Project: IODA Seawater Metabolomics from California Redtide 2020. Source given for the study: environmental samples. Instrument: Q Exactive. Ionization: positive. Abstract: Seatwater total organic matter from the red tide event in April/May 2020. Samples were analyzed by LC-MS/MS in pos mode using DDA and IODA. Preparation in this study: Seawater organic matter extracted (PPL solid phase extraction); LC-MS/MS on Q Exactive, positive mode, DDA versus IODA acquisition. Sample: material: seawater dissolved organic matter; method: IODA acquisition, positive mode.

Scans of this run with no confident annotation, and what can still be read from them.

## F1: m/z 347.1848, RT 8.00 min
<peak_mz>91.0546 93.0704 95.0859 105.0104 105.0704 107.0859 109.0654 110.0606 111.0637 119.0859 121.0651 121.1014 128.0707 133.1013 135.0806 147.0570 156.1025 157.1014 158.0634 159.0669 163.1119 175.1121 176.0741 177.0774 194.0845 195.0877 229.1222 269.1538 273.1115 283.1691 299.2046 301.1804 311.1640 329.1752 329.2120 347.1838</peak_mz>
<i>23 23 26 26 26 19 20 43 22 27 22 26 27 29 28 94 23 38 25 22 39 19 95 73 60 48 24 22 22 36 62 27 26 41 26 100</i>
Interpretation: Ion formula probably C20H27O5+.
Peak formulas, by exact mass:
  347.1838: C20H27O5+ (precursor)
  329.1752: C20H25O4+ (H2O lost)
  311.1640: C20H23O3+ (2 H2O lost)
  301.1804: C19H25O3+ (CH2O2 lost)
  283.1691: C19H23O2+ (CH2O2 + H2O lost)
  273.1115: C16H17O4+ (C4H10O lost)
  269.1538: C18H21O2+ (C2H6O3 lost)
  229.1222: C15H17O2+ (C5H10O3 lost)
  175.1121: C12H15O+ (C8H12O4 lost)
  163.1119: C11H15O+ (C9H12O4 lost)
  157.1014: C12H13+ (C8H14O5 lost)
  135.0806: C9H11O+
  133.1013: C10H13+
  121.1014: C9H13+
  121.0651: C8H9O+
  119.0859: C9H11+
  109.0654: C7H9O+
  107.0859: C8H11+
  105.0704: C8H9+
  95.0859: C7H11+
  93.0704: C7H9+
  91.0546: C7H7+

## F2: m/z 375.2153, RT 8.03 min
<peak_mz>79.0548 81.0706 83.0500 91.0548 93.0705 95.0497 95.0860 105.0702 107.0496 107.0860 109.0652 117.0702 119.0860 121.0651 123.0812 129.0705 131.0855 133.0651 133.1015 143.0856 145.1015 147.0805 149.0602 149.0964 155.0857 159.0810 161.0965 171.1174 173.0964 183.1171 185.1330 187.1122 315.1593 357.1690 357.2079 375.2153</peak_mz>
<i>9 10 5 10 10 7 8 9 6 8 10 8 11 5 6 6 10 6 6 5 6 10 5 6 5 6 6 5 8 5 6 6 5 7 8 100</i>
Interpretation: Ion formula probably C20H32NaO5+. A better scan would help confirm this.
Peak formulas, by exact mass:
  375.2153: C20H32NaO5+ (precursor)
  187.1122: C13H15O+ (C7H17NaO4 lost)
  185.1330: C14H17+ (C6H15NaO5 lost)
  183.1171: C14H15+ (C6H17NaO5 lost)
  173.0964: C12H13O+
  171.1174: C13H15+
  161.0965: C11H13O+
  159.0810: C11H11O+
  155.0857: C12H11+
  149.0964: C10H13O+
  149.0602: C9H9O2+
  147.0805: C10H11O+
  145.1015: C11H13+
  143.0856: C11H11+
  133.1015: C10H13+
  133.0651: C9H9O+
  131.0855: C10H11+
  129.0705: C10H9+
  123.0812: C8H11O+
  121.0651: C8H9O+
  119.0860: C9H11+
  117.0702: C9H9+
  109.0652: C7H9O+
  107.0860: C8H11+
  107.0496: C7H7O+
  105.0702: C8H9+
  95.0860: C7H11+
  95.0497: C6H7O+
  93.0705: C7H9+
  91.0548: C7H7+
  83.0500: C5H7O+
  81.0706: C6H9+
  79.0548: C6H7+
Chance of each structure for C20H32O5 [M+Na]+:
  Thromboxane A2, CCCCCC(O)C=CC1OC2CC(O2)C1CC=CCCCC(=O)O 0.11
  PGF3alpha (LMFA03010138), CCC=CCC(O)C=CC1C(O)CC(O)C1CC=CCCCC(=O)O 0.08
  Grayanotoxin II, C=C1C2CCC3C(O)C2(CC(O)C2(O)C1CC(O)C2(C)C)CC3(C)O 0.04
  8-epi-8-F3t-IsoP, CCC=CCC1C(O)CC(O)C1C=CC(O)CC=CCCCC(=O)O 0.03
  18-epi-18-F3t-IsoP, CCC(O)C=CC1C(O)CC(O)C1CC=CCC=CCCCC(=O)O 0.03
  none of these 0.71

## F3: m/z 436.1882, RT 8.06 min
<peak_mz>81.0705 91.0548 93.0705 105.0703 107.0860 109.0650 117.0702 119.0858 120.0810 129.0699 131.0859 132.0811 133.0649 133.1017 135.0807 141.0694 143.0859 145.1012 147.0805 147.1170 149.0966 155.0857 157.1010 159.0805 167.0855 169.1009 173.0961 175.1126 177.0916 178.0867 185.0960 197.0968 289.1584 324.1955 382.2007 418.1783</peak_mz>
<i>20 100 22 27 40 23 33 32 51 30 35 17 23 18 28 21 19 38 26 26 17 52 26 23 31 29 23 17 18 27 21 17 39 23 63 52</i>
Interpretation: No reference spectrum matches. Formula: undetermined. Losses from the precursor: H2O to 418.1783. Small ions: 169.1009 C13H13+, 157.1010 C12H13+, 155.0857 C12H11+, 149.0966 C10H13O+, 147.1170 C11H15+, 145.1012 C11H13+, 143.0859 C11H11+, 135.0807 C9H11O+, 133.1017 C10H13+, 132.0811 C9H10N+, 131.0859 C10H11+, 129.0699 C10H9+, 120.0810 C8H10N+, 119.0858 C9H11+, 117.0702 C9H9+, 109.0650 C7H9O+, 107.0860 C8H11+, 105.0703 C8H9+, 93.0705 C7H9+, 91.0548 C7H7+, 81.0705 C6H9+. Often a marker: 120.0810 (phenylalanine immonium), 91.0548 (benzyl or tropylium); isomers are possible.

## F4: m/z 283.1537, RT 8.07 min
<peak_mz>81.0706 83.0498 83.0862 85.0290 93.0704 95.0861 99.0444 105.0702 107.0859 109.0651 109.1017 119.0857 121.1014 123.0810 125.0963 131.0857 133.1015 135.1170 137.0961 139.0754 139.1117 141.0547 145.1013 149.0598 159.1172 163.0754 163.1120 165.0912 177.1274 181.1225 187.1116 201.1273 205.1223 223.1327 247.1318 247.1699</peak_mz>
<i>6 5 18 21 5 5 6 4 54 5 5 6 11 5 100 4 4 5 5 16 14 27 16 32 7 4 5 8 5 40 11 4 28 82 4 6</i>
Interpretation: Ion C15H23O5+, likely [M+H]+ of C15H22O5; structure open.
Peak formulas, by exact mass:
  223.1327: C13H19O3+ (C2H4O2 lost)
  205.1223: C13H17O2+ (C2H6O3 lost)
  187.1116: C13H15O+ (C2H8O4 lost)
  181.1225: C11H17O2+ (C4H6O3 lost)
  177.1274: C12H17O+ (C3H6O4 lost)
  165.0912: C10H13O2+ (C5H10O3 lost)
  163.1120: C11H15O+ (C4H8O4 lost)
  163.0754: C10H11O2+ (C5H12O3 lost)
  159.1172: C12H15+ (C3H8O5 lost)
  149.0598: C9H9O2+ (C6H14O3 lost)
  145.1013: C11H13+ (C4H10O5 lost)
  141.0547: C7H9O3+ (C8H14O2 lost)
  139.1117: C9H15O+ (C6H8O4 lost)
  139.0754: C8H11O2+ (C7H12O3 lost)
  137.0961: C9H13O+ (C6H10O4 lost)
  135.1170: C10H15+ (C5H8O5 lost)
  125.0963: C8H13O+ (C7H10O4 lost)
  123.0810: C8H11O+ (C7H12O4 lost)
  121.1014: C9H13+ (C6H10O5 lost)
  119.0857: C9H11+ (C6H12O5 lost)
  109.1017: C8H13+ (C7H10O5 lost)
  109.0651: C7H9O+ (C8H14O4 lost)
  107.0859: C8H11+ (C7H12O5 lost)
  99.0444: C5H7O2+ (C10H16O3 lost)
  95.0861: C7H11+ (C8H12O5 lost)
  93.0704: C7H9+ (C8H14O5 lost)
  85.0290: C4H5O2+ (C11H18O3 lost)
  83.0862: C6H11+
  83.0498: C5H7O+
  81.0706: C6H9+

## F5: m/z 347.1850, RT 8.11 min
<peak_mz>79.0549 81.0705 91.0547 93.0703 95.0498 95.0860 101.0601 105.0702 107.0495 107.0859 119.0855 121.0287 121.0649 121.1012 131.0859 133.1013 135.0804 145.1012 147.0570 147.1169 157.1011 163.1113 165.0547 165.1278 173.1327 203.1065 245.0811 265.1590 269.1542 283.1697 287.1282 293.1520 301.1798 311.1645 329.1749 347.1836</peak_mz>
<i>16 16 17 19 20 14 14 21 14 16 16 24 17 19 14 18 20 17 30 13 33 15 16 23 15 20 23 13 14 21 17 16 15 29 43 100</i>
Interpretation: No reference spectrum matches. Formula: undetermined. Losses from the precursor: H2O to 329.1749, 2 H2O to 311.1645, CH2O2 to 301.1798, CH2O2 + H2O to 283.1697. Small ions: 173.1327 C13H17+, 165.1278 C11H17O+, 157.1011 C12H13+, 147.1169 C11H15+, 145.1012 C11H13+, 135.0804 C9H11O+, 133.1013 C10H13+, 131.0859 C10H11+, 121.1012 C9H13+, 121.0649 C8H9O+, 119.0855 C9H11+, 107.0859 C8H11+, 107.0495 C7H7O+, 105.0702 C8H9+, 101.0601 C5H9O2+, 95.0860 C7H11+, 95.0498 C6H7O+, 93.0703 C7H9+, 91.0547 C7H7+, 81.0705 C6H9+. Often a marker: 91.0547 (benzyl or tropylium); isomers are possible.

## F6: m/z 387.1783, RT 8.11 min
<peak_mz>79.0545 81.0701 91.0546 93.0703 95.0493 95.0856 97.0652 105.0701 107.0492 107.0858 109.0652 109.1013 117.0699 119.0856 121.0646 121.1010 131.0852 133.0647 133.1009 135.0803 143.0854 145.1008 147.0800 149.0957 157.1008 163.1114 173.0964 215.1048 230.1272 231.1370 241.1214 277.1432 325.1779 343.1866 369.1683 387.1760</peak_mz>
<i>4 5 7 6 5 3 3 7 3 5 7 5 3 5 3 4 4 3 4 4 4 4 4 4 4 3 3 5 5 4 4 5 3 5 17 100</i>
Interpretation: Ion formula probably C20H28NaO6+.
Peak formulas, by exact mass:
  387.1760: C20H28NaO6+ (precursor)
  369.1683: C20H26NaO5+ (H2O lost)
  325.1779: C19H26NaO3+ (CH2O3 lost)
  277.1432: C16H21O4+ (C4H7NaO2 lost)
  230.1272: C13H19NaO2+•
  215.1048: C12H16NaO2+ (C8H12O4 lost)
  173.0964: C12H13O+
  163.1114: C11H15O+
  157.1008: C12H13+
  149.0957: C10H13O+
  147.0800: C10H11O+
  145.1008: C11H13+
  143.0854: C11H11+
  135.0803: C9H11O+
  133.1009: C10H13+
  133.0647: C9H9O+
  131.0852: C10H11+
  121.1010: C9H13+
  121.0646: C8H9O+
  119.0856: C9H11+
  117.0699: C9H9+
  109.1013: C8H13+
  109.0652: C7H9O+
  107.0858: C8H11+
  107.0492: C7H7O+
  105.0701: C8H9+
  97.0652: C6H9O+
  95.0856: C7H11+
  95.0493: C6H7O+
  93.0703: C7H9+
  91.0546: C7H7+
  81.0701: C6H9+
  79.0545: C6H7+

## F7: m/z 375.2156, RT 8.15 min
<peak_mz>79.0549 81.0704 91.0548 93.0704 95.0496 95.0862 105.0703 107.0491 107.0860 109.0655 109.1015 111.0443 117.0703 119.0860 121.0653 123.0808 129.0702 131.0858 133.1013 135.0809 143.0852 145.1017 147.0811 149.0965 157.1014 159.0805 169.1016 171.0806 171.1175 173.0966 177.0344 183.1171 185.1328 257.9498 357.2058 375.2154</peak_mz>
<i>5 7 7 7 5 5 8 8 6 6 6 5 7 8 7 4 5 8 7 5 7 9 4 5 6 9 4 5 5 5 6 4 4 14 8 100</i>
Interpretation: Composition C22H31O5+; not identified further.
Peak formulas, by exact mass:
  375.2154: C22H31O5+ (precursor)
  357.2058: C22H29O4+ (H2O lost)
  185.1328: C14H17+ (C8H14O5 lost)
  183.1171: C14H15+ (C8H16O5 lost)
  173.0966: C12H13O+
  171.1175: C13H15+
  171.0806: C12H11O+
  169.1016: C13H13+
  159.0805: C11H11O+
  157.1014: C12H13+
  149.0965: C10H13O+
  147.0811: C10H11O+
  145.1017: C11H13+
  143.0852: C11H11+
  135.0809: C9H11O+
  133.1013: C10H13+
  131.0858: C10H11+
  129.0702: C10H9+
  123.0808: C8H11O+
  121.0653: C8H9O+
  119.0860: C9H11+
  117.0703: C9H9+
  111.0443: C6H7O2+
  109.1015: C8H13+
  109.0655: C7H9O+
  107.0860: C8H11+
  107.0491: C7H7O+
  105.0703: C8H9+
  95.0862: C7H11+
  95.0496: C6H7O+
  93.0704: C7H9+
  91.0548: C7H7+
  81.0704: C6H9+
  79.0549: C6H7+

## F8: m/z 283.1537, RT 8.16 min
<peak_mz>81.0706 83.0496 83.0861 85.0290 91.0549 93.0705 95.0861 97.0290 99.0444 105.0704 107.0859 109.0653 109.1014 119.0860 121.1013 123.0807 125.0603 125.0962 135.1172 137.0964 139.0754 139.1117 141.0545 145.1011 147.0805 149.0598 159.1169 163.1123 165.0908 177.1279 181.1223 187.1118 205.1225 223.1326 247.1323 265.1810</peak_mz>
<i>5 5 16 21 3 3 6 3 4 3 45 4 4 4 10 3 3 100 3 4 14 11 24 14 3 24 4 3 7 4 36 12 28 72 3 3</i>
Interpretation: Ion C15H23O5+, likely [M+H]+ of C15H22O5; structure open.
Peak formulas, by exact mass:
  223.1326: C13H19O3+ (C2H4O2 lost)
  205.1225: C13H17O2+ (C2H6O3 lost)
  187.1118: C13H15O+ (C2H8O4 lost)
  181.1223: C11H17O2+ (C4H6O3 lost)
  165.0908: C10H13O2+ (C5H10O3 lost)
  159.1169: C12H15+ (C3H8O5 lost)
  149.0598: C9H9O2+ (C6H14O3 lost)
  145.1011: C11H13+ (C4H10O5 lost)
  141.0545: C7H9O3+ (C8H14O2 lost)
  139.1117: C9H15O+ (C6H8O4 lost)
  139.0754: C8H11O2+ (C7H12O3 lost)
  125.0962: C8H13O+ (C7H10O4 lost)
  121.1013: C9H13+ (C6H10O5 lost)
  107.0859: C8H11+ (C7H12O5 lost)
  95.0861: C7H11+ (C8H12O5 lost)
  85.0290: C4H5O2+ (C11H18O3 lost)
  83.0861: C6H11+
  83.0496: C5H7O+
  81.0706: C6H9+
